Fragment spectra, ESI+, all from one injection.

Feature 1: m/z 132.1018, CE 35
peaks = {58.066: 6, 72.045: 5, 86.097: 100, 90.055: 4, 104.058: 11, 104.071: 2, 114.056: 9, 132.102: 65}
[M+H]+ of C6H13NO2; a weak lead is Isoleucine, CCC(C)C(N)C(=O)O or something close to it. It comes off at 240 s.
Possible structures for C6H13NO2 [M+H]+ (probability): Isoleucine, CCC(C)C(N)C(=O)O 0.51 | Leucine, CC(C)CC(N)C(=O)O 0.09 | Norleucine, CCCCC(N)C(=O)O 0.03 | something else 0.37
Peak formulas, by exact mass: m/z 58.066 C3H8N+ loss of C3H6O2 | m/z 72.045 C3H6NO+ loss of C3H8O | m/z 86.097 C5H12N+ loss of CH2O2 | m/z 90.055 C3H8NO2+ loss of C3H6 | m/z 132.102 precursor

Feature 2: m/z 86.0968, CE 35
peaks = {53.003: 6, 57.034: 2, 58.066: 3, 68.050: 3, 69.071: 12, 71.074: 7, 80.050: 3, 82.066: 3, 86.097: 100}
Tentative composition C5H12N+. It comes off at 249 s.
Possible structures for C5H11N [M+H]+ (probability): Piperidine, C1CCNCC1 0.10 | 3-methylbut-3-en-2-amine, C=C(C)C(C)N 0.04 | something else 0.86
Peak formulas, by exact mass: m/z 58.066 C3H8N+ loss of C2H4 | m/z 69.071 C5H9+ loss of NH3 | m/z 86.097 precursor

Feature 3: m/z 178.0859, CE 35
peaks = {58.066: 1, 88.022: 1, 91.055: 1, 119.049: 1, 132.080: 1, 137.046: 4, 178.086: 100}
Tentative composition C10H12NO2+. It comes off at 256 s.

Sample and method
Sample origin: Mus musculus
Instrument: Thermo Q Exactive Orbitrap
Preparation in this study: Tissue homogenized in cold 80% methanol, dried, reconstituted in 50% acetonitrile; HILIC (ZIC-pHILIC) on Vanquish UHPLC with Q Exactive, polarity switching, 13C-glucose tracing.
Material: placenta
Method: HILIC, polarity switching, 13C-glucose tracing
Genotype: wild type
Run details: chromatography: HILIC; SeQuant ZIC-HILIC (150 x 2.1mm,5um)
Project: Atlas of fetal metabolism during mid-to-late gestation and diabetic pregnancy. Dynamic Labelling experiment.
